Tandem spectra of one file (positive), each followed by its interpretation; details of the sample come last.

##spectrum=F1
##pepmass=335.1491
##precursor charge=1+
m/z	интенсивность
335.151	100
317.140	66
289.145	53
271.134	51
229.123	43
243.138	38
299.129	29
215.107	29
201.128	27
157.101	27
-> Neutral losses: 2 H2O to 299.129, CH2O2 to 289.145, CH2O2 + H2O to 271.134. Low-mass fragments fit 157.101 C12H13+. tR 5.4 min.

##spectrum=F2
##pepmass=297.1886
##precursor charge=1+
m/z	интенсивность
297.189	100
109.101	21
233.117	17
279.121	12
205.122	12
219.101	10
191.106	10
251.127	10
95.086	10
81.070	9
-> Best ion formula, uncertain: C16H26NO4+. The selected precursor is its M+1 isotope peak. (p = 0.62). tR 5.4 min.

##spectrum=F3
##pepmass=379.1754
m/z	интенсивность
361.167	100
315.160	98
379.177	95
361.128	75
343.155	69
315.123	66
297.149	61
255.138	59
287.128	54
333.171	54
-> Likely formula C20H26O7 ([M+H]+, ion C20H27O7+). (p = 0.92). tR 5.4 min.
Peak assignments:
  255.138: C17H19O2+
  287.128: C17H19O4+ (loss of C3H8O3)
  297.149: C19H21O3+ (loss of CH6O4)
  315.123: C18H19O5+ (loss of C2H8O2)
  315.160: C19H23O4+ (loss of CH2O2 + H2O)
  379.177: precursor

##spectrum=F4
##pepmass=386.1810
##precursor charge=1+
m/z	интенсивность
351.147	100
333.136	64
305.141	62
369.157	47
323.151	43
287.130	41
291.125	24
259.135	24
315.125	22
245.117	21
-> Ion formula C18H28NO8+; adduct and structure open. A better scan would help confirm this. tR 5.0 min.

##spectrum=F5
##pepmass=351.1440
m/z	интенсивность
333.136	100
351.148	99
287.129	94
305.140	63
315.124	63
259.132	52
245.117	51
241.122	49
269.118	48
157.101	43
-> Neutral losses: 2 H2O to 315.124, CH2O2 + H2O to 287.129. Low-mass fragments fit 157.101 C12H13+. tR 4.8 min.

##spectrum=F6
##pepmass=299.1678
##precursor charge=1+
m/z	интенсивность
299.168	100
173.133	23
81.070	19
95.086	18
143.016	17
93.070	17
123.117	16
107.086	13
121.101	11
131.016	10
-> Best ion formula, uncertain: C16H27O3S+. (p = 0.75). tR 5.1 min.
Peak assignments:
  81.070: C6H9+
  93.070: C7H9+
  95.086: C7H11+
  107.086: C8H11+
  121.101: C9H13+
  123.117: C9H15+
  131.016: C5H7O2S+
  143.016: C6H7O2S+
  173.133: C13H17+
  299.168: precursor

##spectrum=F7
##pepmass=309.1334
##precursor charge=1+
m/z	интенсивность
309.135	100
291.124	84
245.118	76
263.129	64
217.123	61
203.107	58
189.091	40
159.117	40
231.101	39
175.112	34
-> Ion formula C16H21O6+; adduct and structure open. (p = 1.00). tR 5.1 min.
Peak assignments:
  159.117: C12H15+
  175.112: C12H15O+
  189.091: C12H13O2+
  203.107: C13H15O2+
  217.123: C14H17O2+ (loss of C2H4O4)
  231.101: C14H15O3+ (loss of C2H6O3)
  245.118: C15H17O3+ (loss of CH2O2 + H2O)
  263.129: C15H19O4+ (loss of CH2O2)
  309.135: precursor

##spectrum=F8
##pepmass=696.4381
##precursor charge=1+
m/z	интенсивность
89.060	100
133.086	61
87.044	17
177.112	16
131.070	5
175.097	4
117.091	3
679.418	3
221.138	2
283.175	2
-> Likely HO-PEG15-OH, OCCOCCOCCOCCOCCOCCOCCOCCOCCOCCOCCOCCOCCOCCOCCO (C30H62O16, [M+NH4]+). Likely class: Organooxygen compounds. (p = 0.89). tR 4.9 min.
Peak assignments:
  87.044: C4H7O2+
  89.060: C4H9O2+
  131.070: C6H11O3+
  133.086: C6H13O3+
  177.112: C8H17O4+
Structure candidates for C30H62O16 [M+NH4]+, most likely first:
  HO-PEG15-OH, OCCOCCOCCOCCOCCOCCOCCOCCOCCOCCOCCOCCOCCOCCOCCO 0.89
  none of these 0.11

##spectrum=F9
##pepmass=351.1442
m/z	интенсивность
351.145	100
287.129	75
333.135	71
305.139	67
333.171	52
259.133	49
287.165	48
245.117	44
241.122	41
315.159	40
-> Likely formula C18H22O7 ([M+H]+, ion C18H23O7+). (p = 0.89). tR 5.5 min.
Peak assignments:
  241.122: C16H17O2+
  245.117: C15H17O3+
  259.133: C16H19O3+ (loss of C2H4O4)
  287.129: C17H19O4+ (loss of CH2O2 + H2O)
  305.139: C17H21O5+ (loss of CH2O2)
  351.145: precursor

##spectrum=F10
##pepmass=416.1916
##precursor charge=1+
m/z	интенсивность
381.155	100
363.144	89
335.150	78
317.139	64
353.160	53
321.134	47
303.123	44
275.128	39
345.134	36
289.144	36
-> Likely formula C19H26O9 ([M+NH4]+, ion C19H30NO9+). (p = 0.90). tR 5.1 min.
Peak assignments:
  275.128: C16H19O4+
  289.144: C17H21O4+
  303.123: C17H19O5+
  317.139: C18H21O5+ (loss of CH9NO4)
  321.134: C17H21O6+ (loss of C2H9NO3)
  335.150: C18H23O6+ (loss of CH7NO3)
  345.134: C19H21O6+ (loss of H9NO3)
  353.160: C18H25O7+ (loss of CH5NO2)
  363.144: C19H23O7+ (loss of 2 H2O + NH3)
  381.155: C19H25O8+ (loss of H2O + NH3)

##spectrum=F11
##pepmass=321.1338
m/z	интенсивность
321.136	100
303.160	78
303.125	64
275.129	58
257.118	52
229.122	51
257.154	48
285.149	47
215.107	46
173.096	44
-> Neutral losses: H2O to 303.125, CH2O2 to 275.129, CH2O2 + H2O to 257.118. tR 5.3 min.

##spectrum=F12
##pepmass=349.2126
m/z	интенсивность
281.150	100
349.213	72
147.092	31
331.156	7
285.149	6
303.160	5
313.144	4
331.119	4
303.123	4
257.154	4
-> Best ion formula, uncertain: C19H29N2O4+. (p = 0.58). tR 5.3 min.
Peak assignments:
  147.092: C9H11N2+
  281.150: C14H21N2O4+ (loss of C5H8)
  285.149: C18H21O3+ (loss of CH8N2O)
  303.160: C18H23O4+ (loss of CH6N2)
  349.213: precursor

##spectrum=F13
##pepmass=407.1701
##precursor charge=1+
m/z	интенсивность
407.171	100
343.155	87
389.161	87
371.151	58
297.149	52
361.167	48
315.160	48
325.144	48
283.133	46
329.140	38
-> Likely formula C21H26O8 ([M+H]+, ion C21H27O8+). (p = 0.86). tR 5.4 min.
Peak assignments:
  283.133: C18H19O3+
  297.149: C19H21O3+
  325.144: C20H21O4+ (loss of CH6O4)
  329.140: C19H21O5+ (loss of C2H6O3)
  343.155: C20H23O5+ (loss of CH2O2 + H2O)
  407.171: precursor

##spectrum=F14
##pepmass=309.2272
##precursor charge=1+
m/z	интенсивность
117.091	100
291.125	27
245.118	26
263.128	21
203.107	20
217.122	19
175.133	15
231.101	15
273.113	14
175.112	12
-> Likely formula C15H32O6 ([M+H]+, ion C15H33O6+). Some main peaks are unassigned, so the spectrum may be mixed. tR 5.5 min.

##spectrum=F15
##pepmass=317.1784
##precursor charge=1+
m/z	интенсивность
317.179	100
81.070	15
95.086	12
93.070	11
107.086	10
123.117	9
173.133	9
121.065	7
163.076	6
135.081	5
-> Best ion formula, uncertain: C16H29O4S+. Another ion of the same compound would help confirm this. (p = 0.70). tR 4.9 min.
Peak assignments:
  81.070: C6H9+
  93.070: C7H9+
  95.086: C7H11+
  107.086: C8H11+
  121.065: C8H9O+
  123.117: C9H15+
  135.081: C9H11O+
  163.076: C10H11O2+
  173.133: C13H17+
  317.179: precursor

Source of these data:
Mass spectrometer: Q Exactive
Sample: run type: pooled QC; method: C18 reverse phase, Q Exactive, positive ESI
Study: Lab ETNP 2017 and 2018
